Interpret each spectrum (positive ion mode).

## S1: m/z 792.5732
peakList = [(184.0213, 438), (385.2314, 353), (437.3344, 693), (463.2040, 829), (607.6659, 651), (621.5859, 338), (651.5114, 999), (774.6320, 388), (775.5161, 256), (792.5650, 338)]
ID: Ion formula probably C42H83NO10P+. Retention time: 2798 s.

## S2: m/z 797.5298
peakList = [(95.0851, 11), (120.9659, 262), (184.0731, 42), (195.0026, 53, "C3H9NaO6P+"), (265.2515, 14), (339.2888, 999, "C21H39O3+"), (361.2709, 115, "C21H38NaO3+"), (441.2358, 22), (459.2474, 630, "C21H41NaO7P+")]
ID: Ion formula probably C42H79NaO10P+. Retention time: 2799 s.

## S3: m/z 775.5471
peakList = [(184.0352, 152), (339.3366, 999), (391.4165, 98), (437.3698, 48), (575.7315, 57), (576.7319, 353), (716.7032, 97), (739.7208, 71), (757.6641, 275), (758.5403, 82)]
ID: Ion formula probably C42H80O10P+. This scan alone may not settle the call. Some main peaks are unassigned, so the spectrum may be mixed. Retention time: 2804 s.

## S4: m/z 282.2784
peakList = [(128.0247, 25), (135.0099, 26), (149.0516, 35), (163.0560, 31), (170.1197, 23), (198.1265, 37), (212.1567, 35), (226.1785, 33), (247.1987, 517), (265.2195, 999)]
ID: Ion formula probably C18H36NO+. Some main peaks are unassigned, so the spectrum may be mixed. Retention time: 2806 s.

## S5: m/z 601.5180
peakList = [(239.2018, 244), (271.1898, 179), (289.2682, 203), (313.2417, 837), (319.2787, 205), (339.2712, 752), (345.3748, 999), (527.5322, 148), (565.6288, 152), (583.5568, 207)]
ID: Composition C39H69O4+; not identified further. This scan alone may not settle the call. Retention time: 2814 s.

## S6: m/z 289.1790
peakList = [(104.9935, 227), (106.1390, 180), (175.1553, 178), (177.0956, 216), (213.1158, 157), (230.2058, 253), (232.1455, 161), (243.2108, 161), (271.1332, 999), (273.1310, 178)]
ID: Ion formula probably C18H25O3+. This scan alone may not settle the call. Some main peaks are unassigned, so the spectrum may be mixed. Retention time: 2816 s.

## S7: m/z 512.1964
peakList = [(126.0315, 13), (137.9591, 159), (167.9617, 117), (185.9728, 96), (203.9899, 999, "C6H4O8+•"), (350.0925, 80, "C9H20NO13+ (C11H14O lost)"), (366.1343, 384), (494.4086, 22), (495.4362, 20)]
ID: [M+H-H2O]+ of C20H35NO15; a weak lead is globo-H, CC(=O)NC1C(O)OC(CO)C(O)C1OC1OC(CO)C(O)C(O)C1OC1OC(C)C(O)C(O)C1O or something close to it. Class: Organooxygen compounds. This scan alone may not settle the call. (p = 0.52). Retention time: 2830 s.
Chance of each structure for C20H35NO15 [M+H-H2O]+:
  globo-H, CC(=O)NC1C(O)OC(CO)C(O)C1OC1OC(CO)C(O)C(O)C1OC1OC(C)C(O)C(O)C1O (28%)
  Glycan Le-X Trisaccharide, CC(=O)NC1C(O)OC(CO)C(OC2OC(CO)C(O)C(O)C2O)C1OC1OC(C)C(O)C(O)C1O (7%)
  Glycan Le-A Trisaccharide, CC(=O)NC1C(O)OC(CO)C(OC2OC(C)C(O)C(O)C2O)C1OC1OC(CO)C(O)C(O)C1O (5%)
  other (60%)

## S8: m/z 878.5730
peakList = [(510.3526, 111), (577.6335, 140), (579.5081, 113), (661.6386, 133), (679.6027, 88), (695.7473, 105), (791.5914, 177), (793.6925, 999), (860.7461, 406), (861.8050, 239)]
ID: Ion formula probably C45H85NO13P+. This ion alone may not settle the call. Some main peaks are unassigned, so the spectrum may be mixed. Retention time: 2832 s.

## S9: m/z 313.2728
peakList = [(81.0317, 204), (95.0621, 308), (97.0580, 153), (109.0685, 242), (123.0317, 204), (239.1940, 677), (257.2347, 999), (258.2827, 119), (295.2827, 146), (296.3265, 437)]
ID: Composition C19H37O3+; not identified further. This scan alone may not settle the call. Retention time: 2838 s.

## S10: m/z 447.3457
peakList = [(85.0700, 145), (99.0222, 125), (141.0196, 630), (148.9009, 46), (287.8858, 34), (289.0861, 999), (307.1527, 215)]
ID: Ion formula probably C28H47O4+. This scan alone may not settle the call. Some main peaks are unassigned, so the spectrum may be mixed. Retention time: 2842 s.

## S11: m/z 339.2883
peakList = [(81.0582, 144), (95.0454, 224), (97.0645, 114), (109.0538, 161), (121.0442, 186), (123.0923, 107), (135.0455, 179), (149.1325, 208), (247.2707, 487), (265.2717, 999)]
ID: Composition C21H39O3+; not identified further. This scan alone may not settle the call. Retention time: 2843 s.

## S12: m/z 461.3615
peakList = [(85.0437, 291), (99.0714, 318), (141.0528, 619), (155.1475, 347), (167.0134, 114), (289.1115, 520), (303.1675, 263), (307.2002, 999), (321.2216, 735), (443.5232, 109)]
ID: Composition C29H49O4+; not identified further. This scan alone may not settle the call. Some main peaks are unassigned, so the spectrum may be mixed. Retention time: 2844 s.

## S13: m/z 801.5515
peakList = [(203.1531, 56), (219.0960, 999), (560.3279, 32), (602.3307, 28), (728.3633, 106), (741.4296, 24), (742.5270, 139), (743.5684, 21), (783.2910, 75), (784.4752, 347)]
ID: Ion formula probably C48H73N4O6+. This ion alone may not settle the call. Retention time: 2845 s.

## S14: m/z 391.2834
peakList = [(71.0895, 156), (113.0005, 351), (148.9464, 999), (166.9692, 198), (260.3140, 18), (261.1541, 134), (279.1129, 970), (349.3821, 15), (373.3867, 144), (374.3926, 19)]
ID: Ion formula probably C24H39O4+. This scan alone may not settle the call. Some main peaks are unassigned, so the spectrum may be mixed. Retention time: 2846 s.

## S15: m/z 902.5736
peakList = [(455.3959, 442), (456.3757, 282), (469.3007, 999), (470.3892, 866), (603.5575, 207), (619.4774, 160, "C34H67O9+"), (817.6827, 186), (841.5675, 289), (843.7428, 156), (884.6673, 291)]
ID: Ion formula probably C47H85NO13P+. (p = 0.53). Retention time: 2852 s.

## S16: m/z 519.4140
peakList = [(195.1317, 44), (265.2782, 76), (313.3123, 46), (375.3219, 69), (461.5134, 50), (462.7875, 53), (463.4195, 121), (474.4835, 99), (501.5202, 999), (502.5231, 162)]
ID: Ion formula probably C31H55N2O4+. This scan alone may not settle the call. Some main peaks are unassigned, so the spectrum may be mixed. Retention time: 2855 s.

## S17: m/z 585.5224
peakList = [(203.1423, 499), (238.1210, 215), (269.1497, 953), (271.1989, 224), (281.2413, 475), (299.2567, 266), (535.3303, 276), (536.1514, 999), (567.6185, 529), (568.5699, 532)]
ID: Ion formula probably C39H69O3+. This scan alone may not settle the call. Some main peaks are unassigned, so the spectrum may be mixed. Retention time: 2856 s.

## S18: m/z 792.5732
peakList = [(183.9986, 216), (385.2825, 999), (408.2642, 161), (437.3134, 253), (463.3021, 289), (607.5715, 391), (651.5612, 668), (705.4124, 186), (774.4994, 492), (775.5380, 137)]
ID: Ion C42H83NO10P+, likely [M+H]+ of C42H82NO10P; structure open. Retention time: 2858 s.

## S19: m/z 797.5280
peakList = [(120.9660, 256), (135.1172, 10), (184.0732, 73), (195.0027, 58, "C3H9NaO6P+"), (265.2533, 15), (339.2889, 999, "C21H39O3+"), (361.2710, 121, "C21H38NaO3+"), (379.2827, 11), (441.2373, 36), (459.2477, 925, "C21H41NaO7P+")]
ID: Ion formula probably C42H79NaO10P+. Retention time: 2858 s.

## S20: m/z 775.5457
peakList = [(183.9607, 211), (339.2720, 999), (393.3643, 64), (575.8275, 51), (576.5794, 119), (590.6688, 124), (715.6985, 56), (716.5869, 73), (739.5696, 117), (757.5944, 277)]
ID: Ion formula probably C42H80O10P+. This scan alone may not settle the call. Some main peaks are unassigned, so the spectrum may be mixed. Retention time: 2861 s.

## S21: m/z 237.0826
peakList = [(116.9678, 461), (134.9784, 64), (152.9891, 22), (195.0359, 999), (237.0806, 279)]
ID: Probably not a sample metabolite as such: calcium adduct ion, CaC8H21O3S+. (p = 0.93). Retention time: 2861 s.

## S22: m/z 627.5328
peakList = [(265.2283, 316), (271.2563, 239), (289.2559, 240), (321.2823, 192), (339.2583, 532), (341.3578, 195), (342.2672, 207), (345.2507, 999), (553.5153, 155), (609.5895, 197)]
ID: Composition C41H71O4+; not identified further. This scan alone may not settle the call. Retention time: 2863 s.

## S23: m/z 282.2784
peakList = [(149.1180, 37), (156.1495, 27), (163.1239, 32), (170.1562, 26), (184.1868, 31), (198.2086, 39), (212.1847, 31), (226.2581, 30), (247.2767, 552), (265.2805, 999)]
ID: Ion formula probably C18H36NO+. Some main peaks are unassigned, so the spectrum may be mixed. Retention time: 2867 s.

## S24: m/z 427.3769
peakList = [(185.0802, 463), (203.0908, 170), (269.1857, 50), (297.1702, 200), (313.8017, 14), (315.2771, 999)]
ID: Composition C26H51O4+; not identified further. This scan alone may not settle the call. Some main peaks are unassigned, so the spectrum may be mixed. Retention time: 2872 s.

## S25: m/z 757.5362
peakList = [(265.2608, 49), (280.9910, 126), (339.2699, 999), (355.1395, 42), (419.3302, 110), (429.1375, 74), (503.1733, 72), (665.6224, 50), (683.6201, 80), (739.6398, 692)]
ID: Ion formula probably C42H78O9P+. This scan alone may not settle the call. Retention time: 2876 s.

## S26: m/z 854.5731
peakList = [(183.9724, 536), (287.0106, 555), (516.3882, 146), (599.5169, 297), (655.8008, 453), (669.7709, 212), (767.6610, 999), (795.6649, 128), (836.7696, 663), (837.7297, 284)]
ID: Ion formula probably C43H85NO13P+. This ion alone may not settle the call. Some main peaks are unassigned, so the spectrum may be mixed. Retention time: 2878 s.

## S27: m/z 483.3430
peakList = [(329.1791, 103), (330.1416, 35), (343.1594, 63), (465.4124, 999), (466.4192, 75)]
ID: Composition C29H48NaO4+; not identified further. This scan alone may not settle the call. Retention time: 2879 s.

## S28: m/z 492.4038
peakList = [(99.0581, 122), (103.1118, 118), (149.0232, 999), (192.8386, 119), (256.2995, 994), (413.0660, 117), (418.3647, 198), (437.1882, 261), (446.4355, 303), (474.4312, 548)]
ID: Ion formula probably C30H54NO4+. This scan alone may not settle the call. Retention time: 2890 s.

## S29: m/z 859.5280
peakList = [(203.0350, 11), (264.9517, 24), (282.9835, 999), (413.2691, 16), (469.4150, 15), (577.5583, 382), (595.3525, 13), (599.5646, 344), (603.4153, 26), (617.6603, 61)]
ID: Ion formula probably C43H81NaO13P+. This scan alone may not settle the call. (p = 0.69). Retention time: 2897 s.

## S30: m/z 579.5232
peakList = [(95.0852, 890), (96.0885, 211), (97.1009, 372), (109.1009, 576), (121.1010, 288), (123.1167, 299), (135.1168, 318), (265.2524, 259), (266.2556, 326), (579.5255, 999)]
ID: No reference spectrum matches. Candidate ion formulas, none certain: C39H67N2O+ (score 0.11, explains 66%). By mass alone: 135.1168 C10H15+, 123.1167 C9H15+, 121.1010 C9H13+, 109.1009 C8H13+, 97.1009 C7H13+, 95.0852 C7H11+. Retention time: 2898 s.

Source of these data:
Sample origin: Homo sapiens
Mass spectrometer: LTQ Orbitrap Velos
Preparation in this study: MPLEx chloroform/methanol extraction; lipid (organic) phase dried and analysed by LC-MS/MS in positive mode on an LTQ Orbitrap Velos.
Material: Calu-3 2B4 cells
Treatment: mock infection
Time: 18 hours
Method: lipidomics, positive mode
Title: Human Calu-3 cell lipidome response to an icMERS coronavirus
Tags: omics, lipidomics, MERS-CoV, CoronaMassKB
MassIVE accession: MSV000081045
